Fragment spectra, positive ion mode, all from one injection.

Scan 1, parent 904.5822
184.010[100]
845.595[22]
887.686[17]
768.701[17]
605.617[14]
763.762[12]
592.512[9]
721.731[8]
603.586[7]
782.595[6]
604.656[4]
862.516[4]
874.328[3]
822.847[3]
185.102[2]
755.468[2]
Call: Tentative composition C47H87NO13P+. A better scan would help confirm this. Observed at 3558 s.
Annotated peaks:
184.010: C3H6NO8+

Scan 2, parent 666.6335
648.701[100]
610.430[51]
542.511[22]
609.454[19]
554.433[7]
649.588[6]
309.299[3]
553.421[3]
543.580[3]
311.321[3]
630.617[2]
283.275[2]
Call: Tentative composition C42H84NO4+. A better scan would help confirm this. Some main peaks are unassigned, so the spectrum may be mixed. Observed at 3571 s.

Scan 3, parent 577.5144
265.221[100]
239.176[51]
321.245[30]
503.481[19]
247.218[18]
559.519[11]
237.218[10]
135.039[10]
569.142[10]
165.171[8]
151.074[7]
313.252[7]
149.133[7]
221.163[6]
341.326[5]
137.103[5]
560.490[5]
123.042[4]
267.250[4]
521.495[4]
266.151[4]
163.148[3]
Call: Tentative composition C37H69O4+. Observed at 3542 s.

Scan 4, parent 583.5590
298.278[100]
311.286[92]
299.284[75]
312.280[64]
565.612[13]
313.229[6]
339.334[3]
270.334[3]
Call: Tentative composition C37H75O4+. A better scan would help confirm this. Observed at 3604 s.

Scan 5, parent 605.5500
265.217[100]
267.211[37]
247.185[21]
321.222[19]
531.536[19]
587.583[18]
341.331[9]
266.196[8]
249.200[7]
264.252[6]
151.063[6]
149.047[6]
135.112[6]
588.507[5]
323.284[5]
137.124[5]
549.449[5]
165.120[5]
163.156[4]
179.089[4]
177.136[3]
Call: C39H73O4+; most likely C39H74O5 as [M+H-H2O]+. No structure assigned. Likely class: Glycerolipids. A better scan would help confirm this. Observed at 3612 s.
Annotated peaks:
267.211: C20H27+
265.217: C17H29O2+

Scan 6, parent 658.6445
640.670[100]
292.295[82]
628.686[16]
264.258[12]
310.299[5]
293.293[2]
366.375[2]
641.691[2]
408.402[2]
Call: Tentative composition C44H84NO2+. A better scan would help confirm this. Some main peaks are unassigned, so the spectrum may be mixed. Observed at 3607 s.

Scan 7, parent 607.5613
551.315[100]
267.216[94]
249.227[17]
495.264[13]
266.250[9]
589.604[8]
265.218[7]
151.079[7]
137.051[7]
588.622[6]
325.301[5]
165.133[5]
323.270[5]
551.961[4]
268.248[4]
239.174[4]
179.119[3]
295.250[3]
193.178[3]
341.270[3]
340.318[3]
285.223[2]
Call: Composition C39H75O4+; not identified further. A better scan would help confirm this. Observed at 3608 s.

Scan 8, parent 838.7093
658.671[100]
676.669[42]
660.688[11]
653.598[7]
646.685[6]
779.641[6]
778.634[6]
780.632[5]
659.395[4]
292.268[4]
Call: Tentative composition C50H96NO8+. A better scan would help confirm this. Observed at 3591 s.

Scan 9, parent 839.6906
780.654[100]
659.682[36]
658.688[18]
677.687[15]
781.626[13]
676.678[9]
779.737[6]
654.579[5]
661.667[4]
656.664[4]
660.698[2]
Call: Tentative composition C47H97N2NaO6P+. A better scan would help confirm this. Observed at 3585 s.

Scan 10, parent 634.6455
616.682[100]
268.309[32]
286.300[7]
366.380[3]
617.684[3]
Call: Tentative composition C42H84NO2+. A better scan would help confirm this. Some main peaks are unassigned, so the spectrum may be mixed. Observed at 3590 s.

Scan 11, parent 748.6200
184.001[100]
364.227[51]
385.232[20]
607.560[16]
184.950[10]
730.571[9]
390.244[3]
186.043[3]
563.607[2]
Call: Candidate ion formulas, none certain: C42H87NO7P+ (90% of fragment height). Observed at 3613 s.

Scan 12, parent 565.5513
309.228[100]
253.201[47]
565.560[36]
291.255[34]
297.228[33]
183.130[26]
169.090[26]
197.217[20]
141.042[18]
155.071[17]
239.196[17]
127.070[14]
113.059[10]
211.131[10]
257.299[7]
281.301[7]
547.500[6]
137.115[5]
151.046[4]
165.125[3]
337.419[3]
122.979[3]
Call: Tentative composition C37H73O3+. Another ion of the same compound would help confirm this. Some main peaks are unassigned, so the spectrum may be mixed. Observed at 3601 s.

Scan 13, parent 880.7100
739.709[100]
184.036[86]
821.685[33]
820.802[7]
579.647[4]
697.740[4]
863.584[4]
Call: Probably PC O-44:4, C52H98NO7P, as [M+H]+. A better scan would help confirm this. Observed at 3610 s.
Annotated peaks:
579.647: C40H83O+
184.036: C4H11NO5P+

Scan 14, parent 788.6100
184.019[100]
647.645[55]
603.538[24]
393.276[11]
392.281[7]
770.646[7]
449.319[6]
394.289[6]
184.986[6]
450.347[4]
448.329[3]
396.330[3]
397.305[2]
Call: Tentative composition C44H87NO8P+. A better scan would help confirm this. Some main peaks are unassigned, so the spectrum may be mixed. Observed at 3597 s.

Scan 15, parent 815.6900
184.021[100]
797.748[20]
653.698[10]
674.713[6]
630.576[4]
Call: Tentative composition C47H96N2O6P+. A better scan would help confirm this. Some main peaks are unassigned, so the spectrum may be mixed. Observed at 3599 s.

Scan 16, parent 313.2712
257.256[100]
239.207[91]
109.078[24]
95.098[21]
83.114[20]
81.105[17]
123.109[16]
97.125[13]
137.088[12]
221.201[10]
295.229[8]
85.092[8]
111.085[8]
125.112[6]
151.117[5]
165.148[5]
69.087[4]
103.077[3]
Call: Tentative composition C19H37O3+. A better scan would help confirm this. Some main peaks are unassigned, so the spectrum may be mixed. Observed at 3609 s.

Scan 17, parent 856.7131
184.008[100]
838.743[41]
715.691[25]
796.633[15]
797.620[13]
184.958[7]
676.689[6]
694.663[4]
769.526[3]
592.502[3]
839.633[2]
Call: Tentative composition C50H98NO9+. A better scan would help confirm this. Observed at 3589 s.
Annotated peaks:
715.691: C48H91O3+ (C2H7NO6 lost)
694.663: C44H88NO4+ (C6H10O5 lost)
676.689: C45H90NO2+ (C5H8O7 lost)
184.008: C3H6NO8+

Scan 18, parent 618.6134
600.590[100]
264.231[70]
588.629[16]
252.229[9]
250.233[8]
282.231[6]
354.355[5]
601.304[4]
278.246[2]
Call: Tentative composition C41H80NO2+. A better scan would help confirm this. Some main peaks are unassigned, so the spectrum may be mixed. Observed at 3574 s.

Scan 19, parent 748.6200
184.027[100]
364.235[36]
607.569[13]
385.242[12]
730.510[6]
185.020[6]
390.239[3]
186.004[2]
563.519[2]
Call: Tentative composition C42H87NO7P+. A better scan would help confirm this. Observed at 3548 s.
Annotated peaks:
607.569: C39H75O4+ (C3H12NO3P lost)
185.020: C4H10O6P+

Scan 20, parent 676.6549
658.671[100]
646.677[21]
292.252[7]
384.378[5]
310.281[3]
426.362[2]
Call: Tentative composition C44H86NO3+. Some main peaks are unassigned, so the spectrum may be mixed. Observed at 3606 s.

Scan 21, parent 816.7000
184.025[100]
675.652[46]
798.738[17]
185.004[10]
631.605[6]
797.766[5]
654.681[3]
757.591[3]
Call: Tentative composition C47H96N2O6P+. What was isolated is the M+1 isotope of that ion. Observed at 3595 s.

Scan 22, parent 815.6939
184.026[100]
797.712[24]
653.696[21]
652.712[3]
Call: Tentative composition C47H96N2O6P+. Observed at 3533 s.

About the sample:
Sample origin: Homo sapiens
MS platform: LTQ Orbitrap Velos
Preparation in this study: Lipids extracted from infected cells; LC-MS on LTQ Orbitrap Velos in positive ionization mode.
Dose: MOI 5
Time: 60 h post-infection
Strain: 2B4
Material: cells
Method: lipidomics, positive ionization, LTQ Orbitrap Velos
Treatment: icSARS-CoV infection
Data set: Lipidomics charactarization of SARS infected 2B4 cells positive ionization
